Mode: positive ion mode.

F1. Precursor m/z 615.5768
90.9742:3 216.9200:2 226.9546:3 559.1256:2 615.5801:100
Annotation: Likely inorganic or metal-containing ion. A better scan would help confirm this. RT 696 s.

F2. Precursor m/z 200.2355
91.0519:5 116.1423:14[C7H18N+ (loss of C6H12)] 184.1086:4 185.1168:4 200.2359:100[C13H30N+ precursor]
Annotation: The ion is C13H30N+. A better scan would help confirm this. RT 727 s.

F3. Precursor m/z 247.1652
107.0588:6[C6H7N2+] 124.0850:100[C6H10N3+] 125.0876:6 148.0845:20[C8H10N3+ (loss of C4H9N3)] 149.0869:2 165.1097:10 189.1107:4
Annotation: Ion formula probably C12H19N6+. RT 729 s.

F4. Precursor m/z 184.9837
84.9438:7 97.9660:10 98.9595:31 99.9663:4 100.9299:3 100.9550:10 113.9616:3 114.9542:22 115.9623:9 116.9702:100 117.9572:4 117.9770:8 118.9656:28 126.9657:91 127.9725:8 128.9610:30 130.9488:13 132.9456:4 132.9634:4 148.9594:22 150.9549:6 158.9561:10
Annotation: Likely inorganic or metal-containing ion. RT 733 s.

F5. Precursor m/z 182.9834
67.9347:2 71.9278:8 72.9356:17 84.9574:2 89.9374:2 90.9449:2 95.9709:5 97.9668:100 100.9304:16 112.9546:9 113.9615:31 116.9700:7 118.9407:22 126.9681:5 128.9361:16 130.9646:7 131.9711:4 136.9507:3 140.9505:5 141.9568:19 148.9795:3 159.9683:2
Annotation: Likely inorganic or metal-containing ion. RT 742 s.

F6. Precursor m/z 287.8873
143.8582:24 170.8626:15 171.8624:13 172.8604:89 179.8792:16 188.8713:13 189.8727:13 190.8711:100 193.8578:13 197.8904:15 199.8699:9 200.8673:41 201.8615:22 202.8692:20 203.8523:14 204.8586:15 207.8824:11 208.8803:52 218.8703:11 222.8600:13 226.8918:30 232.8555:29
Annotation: Likely inorganic or metal-containing ion. RT 745 s.

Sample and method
Source: Homo sapiens
Acquired on: maXis
Study design: Fecal samples from people with HIV who use opioids and methamphetamine were profiled by untargeted metabolomics. Each sample was run with and without a buffer, alongside blanks and standard mixes. The design mainly compares the two preparations.
Preparation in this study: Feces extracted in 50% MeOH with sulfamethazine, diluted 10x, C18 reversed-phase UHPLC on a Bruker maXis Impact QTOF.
Run details: method: C18 RP-UHPLC, Bruker maXis Impact; extract: 50% methanol; treatment: no buffer; clinical group: HIV infection with opioid and methamphetamine addiction; material: feces
Dataset: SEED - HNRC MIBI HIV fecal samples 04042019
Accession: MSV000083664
